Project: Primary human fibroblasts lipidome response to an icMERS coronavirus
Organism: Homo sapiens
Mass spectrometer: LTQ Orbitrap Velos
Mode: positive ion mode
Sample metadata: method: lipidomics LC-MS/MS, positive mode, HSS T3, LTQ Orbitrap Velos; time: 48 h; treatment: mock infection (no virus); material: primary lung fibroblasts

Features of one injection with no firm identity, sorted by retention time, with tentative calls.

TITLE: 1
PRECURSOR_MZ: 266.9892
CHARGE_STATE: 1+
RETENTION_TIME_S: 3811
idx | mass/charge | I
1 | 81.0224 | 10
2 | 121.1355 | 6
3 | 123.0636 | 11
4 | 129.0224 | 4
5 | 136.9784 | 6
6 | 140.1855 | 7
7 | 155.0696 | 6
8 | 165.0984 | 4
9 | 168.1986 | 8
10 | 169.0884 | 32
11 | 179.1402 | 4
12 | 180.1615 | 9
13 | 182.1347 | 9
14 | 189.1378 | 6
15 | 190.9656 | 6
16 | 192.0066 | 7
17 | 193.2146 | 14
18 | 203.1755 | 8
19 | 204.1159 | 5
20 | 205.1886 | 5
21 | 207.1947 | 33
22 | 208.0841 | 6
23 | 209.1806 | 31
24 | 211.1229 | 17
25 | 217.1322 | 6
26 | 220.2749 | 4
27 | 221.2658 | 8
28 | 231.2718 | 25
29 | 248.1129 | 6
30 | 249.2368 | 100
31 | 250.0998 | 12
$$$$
Reads as inorganic or metal-containing ion. This scan alone may not settle the call.

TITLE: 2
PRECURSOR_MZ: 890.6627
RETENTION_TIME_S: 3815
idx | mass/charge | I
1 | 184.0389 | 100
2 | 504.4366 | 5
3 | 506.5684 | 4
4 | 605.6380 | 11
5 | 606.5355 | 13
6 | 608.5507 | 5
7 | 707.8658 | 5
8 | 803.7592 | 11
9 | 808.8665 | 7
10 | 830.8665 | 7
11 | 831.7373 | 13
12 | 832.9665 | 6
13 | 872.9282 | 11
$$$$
Tentatively the lipid PC 44:6 (C52H92NO8P, [M+H]+).
Annotated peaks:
  184.0389: C11H6NO2+

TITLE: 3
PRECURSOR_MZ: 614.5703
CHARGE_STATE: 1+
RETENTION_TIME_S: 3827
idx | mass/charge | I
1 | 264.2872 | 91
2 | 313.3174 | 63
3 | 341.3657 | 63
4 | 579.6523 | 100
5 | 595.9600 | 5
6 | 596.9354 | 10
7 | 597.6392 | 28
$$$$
Composition C37H76NO5+; not identified further. This scan alone may not settle the call. Some main peaks are unassigned, so the spectrum may be mixed.

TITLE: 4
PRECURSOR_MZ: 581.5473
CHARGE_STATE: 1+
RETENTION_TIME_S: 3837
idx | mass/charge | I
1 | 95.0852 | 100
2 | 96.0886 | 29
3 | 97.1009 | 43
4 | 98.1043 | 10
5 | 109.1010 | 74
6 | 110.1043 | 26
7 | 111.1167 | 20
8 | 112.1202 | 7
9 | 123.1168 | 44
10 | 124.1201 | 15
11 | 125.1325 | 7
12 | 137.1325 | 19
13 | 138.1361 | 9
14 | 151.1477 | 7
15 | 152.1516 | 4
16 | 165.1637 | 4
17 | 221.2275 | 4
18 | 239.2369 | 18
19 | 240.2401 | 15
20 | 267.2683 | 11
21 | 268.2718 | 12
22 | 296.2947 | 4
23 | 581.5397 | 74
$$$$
Low-mass fragments fit 151.1477 C11H19+, 137.1325 C10H17+, 125.1325 C9H17+, 123.1168 C9H15+, 111.1167 C8H15+, 109.1010 C8H13+, 97.1009 C7H13+, 95.0852 C7H11+.

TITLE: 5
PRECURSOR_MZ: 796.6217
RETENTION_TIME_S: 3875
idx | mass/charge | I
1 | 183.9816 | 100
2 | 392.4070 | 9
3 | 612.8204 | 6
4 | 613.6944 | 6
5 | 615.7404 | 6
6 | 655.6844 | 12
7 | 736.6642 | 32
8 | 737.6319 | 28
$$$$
Best ion formula, uncertain: C46H87NO7P+. Some main peaks are unassigned, so the spectrum may be mixed.

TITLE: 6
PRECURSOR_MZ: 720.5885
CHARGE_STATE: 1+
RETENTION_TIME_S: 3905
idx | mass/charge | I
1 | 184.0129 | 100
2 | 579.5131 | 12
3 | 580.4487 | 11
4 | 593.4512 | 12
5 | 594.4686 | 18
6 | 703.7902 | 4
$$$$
Best ion formula, uncertain: C40H83NO7P+.
Annotated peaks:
  593.4512: C32H66O7P+
  579.5131: C33H72O5P+

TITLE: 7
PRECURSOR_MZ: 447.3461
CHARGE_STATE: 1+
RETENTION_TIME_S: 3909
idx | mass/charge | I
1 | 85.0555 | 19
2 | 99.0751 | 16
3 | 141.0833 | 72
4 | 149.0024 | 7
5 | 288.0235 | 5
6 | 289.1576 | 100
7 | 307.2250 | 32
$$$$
Likely formula C28H46O4 ([M+H]+, ion C28H47O4+). Some main peaks are unassigned, so the spectrum may be mixed.

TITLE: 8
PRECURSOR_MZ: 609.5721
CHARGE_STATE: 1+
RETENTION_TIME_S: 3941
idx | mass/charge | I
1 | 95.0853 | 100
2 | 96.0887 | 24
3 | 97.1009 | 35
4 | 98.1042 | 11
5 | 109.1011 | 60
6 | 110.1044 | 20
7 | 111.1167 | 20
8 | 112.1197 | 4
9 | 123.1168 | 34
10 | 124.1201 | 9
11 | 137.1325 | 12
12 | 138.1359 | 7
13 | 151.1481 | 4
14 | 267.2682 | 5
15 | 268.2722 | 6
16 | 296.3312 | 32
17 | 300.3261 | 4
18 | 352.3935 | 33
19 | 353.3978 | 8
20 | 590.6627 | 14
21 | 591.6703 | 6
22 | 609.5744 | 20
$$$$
Candidate ion formulas, none certain: C41H73N2O+ 0.24. Low-mass fragments fit 137.1325 C10H17+, 123.1168 C9H15+, 111.1167 C8H15+, 109.1011 C8H13+, 97.1009 C7H13+, 95.0853 C7H11+.
